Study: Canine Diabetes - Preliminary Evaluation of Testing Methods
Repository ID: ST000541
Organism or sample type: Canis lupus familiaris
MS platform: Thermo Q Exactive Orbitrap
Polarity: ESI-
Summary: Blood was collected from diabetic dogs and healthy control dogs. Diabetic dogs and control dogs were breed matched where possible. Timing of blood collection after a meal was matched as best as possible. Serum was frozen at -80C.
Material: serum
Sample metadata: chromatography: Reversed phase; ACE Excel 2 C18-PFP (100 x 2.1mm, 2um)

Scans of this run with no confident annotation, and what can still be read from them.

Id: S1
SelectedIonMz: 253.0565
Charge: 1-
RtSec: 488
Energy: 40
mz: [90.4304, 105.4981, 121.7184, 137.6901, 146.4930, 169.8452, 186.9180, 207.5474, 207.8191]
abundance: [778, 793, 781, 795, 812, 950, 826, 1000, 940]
Tentative composition C8H13O9-. Another ion of the same compound would help confirm this. Much of the strong signal is not assigned to this ion.

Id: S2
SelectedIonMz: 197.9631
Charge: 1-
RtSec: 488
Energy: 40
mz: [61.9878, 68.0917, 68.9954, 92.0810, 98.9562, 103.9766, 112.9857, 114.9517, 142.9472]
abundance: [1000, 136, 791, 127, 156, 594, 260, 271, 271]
Likely salt cluster ion: C2NO5F3Na-.

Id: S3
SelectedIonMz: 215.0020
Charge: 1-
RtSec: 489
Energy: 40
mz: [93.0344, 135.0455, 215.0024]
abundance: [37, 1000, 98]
Ion C8H7O5S-, likely [M-H]- of C8H8O5S; structure open.
Peak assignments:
135.0455 C8H7O2- (loss of SO3)
215.0024 C8H7O5S- precursor

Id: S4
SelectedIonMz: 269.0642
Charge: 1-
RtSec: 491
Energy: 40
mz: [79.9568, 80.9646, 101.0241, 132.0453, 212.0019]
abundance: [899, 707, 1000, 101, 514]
Tentative composition C10H14NaO7-. Another ion of the same compound would help confirm this. Much of the strong signal is not assigned to this ion.

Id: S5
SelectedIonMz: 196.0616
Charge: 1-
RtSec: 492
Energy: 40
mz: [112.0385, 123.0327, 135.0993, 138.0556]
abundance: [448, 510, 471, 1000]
Ion C9H10NO4-, likely [M-H]- of C9H11NO4; structure open.
Peak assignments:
123.0327 C6H5NO2-•
138.0556 C7H8NO2- (loss of C2H2O2)

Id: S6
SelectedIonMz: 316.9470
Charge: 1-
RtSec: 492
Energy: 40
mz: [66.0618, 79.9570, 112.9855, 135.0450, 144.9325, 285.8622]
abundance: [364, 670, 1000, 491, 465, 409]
Reads as inorganic or metal-containing ion.

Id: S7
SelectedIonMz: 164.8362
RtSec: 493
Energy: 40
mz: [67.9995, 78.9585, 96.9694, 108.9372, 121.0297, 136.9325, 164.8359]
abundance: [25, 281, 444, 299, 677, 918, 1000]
Reads as inorganic or metal-containing ion. The spectrum may be mixed.

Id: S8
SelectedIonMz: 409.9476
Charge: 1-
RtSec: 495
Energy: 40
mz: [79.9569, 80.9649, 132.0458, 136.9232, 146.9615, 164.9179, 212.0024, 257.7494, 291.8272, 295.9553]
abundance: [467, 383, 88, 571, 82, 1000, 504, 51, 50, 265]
Reads as inorganic or metal-containing ion.

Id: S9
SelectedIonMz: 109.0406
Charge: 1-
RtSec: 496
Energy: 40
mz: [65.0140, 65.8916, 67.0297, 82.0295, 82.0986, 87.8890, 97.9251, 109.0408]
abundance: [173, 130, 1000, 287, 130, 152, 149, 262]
Ion C5H5N2O-, likely [M-H]- of C5H6N2O; structure open. This scan alone may not settle the call.
Ranked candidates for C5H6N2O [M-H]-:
N-[(Z)-2-cyanoethenyl]acetamide, CC(=O)NC=CC#N, p=39%
N-(1-cyanoethenyl)acetamide, C=C(C#N)NC(C)=O, p=7%
none of these, p=54%
Peak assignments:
65.0140 C3HN2- (loss of C2H4O)
67.0297 C3H3N2- (loss of C2H2O)
82.0295 C4H4NO- (loss of HCN)
109.0408 C5H5N2O- precursor

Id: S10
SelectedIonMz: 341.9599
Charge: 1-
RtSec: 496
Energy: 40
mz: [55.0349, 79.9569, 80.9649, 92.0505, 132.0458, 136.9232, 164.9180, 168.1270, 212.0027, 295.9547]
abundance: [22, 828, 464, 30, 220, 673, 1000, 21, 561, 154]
Reads as inorganic or metal-containing ion.

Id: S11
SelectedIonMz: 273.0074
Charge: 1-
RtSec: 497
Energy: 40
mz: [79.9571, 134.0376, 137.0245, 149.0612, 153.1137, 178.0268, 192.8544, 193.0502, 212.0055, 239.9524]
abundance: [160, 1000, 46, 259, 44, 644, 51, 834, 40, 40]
[M-H]- of C10H10O7S; best candidate, uncertain: ferulic acid 4-sulfate, COc1cc(C=CC(=O)O)ccc1OS(=O)(=O)O.
Ranked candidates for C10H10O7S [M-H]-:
ferulic acid 4-sulfate, COc1cc(C=CC(=O)O)ccc1OS(=O)(=O)O, p=55%
Isoferulic acid 3-sulfate, COc1ccc(C=CC(=O)O)cc1OS(=O)(=O)O, p=9%
none of these, p=36%
Peak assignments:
134.0376 C8H6O2-•
137.0245 C7H5O3-
149.0612 C9H9O2-
178.0268 C9H6O4-•
193.0502 C10H9O4- (loss of SO3)

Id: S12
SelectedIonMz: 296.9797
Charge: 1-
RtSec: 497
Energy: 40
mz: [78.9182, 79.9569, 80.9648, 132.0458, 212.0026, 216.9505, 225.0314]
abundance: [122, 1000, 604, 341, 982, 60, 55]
Reads as inorganic or metal-containing ion.

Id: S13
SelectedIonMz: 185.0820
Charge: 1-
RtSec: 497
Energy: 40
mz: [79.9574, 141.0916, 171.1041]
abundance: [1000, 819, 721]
Tentative composition C9H13O4-.

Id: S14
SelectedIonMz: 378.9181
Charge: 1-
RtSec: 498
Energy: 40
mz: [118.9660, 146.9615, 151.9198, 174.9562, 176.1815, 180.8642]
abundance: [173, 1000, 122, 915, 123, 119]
Reads as inorganic or metal-containing ion.

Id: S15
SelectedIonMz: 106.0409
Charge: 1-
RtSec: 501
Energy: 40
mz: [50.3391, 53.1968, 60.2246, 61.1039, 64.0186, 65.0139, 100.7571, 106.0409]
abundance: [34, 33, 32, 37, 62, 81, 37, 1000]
Ion C5H4N3-, likely [M-H]- of C5H5N3; structure open.
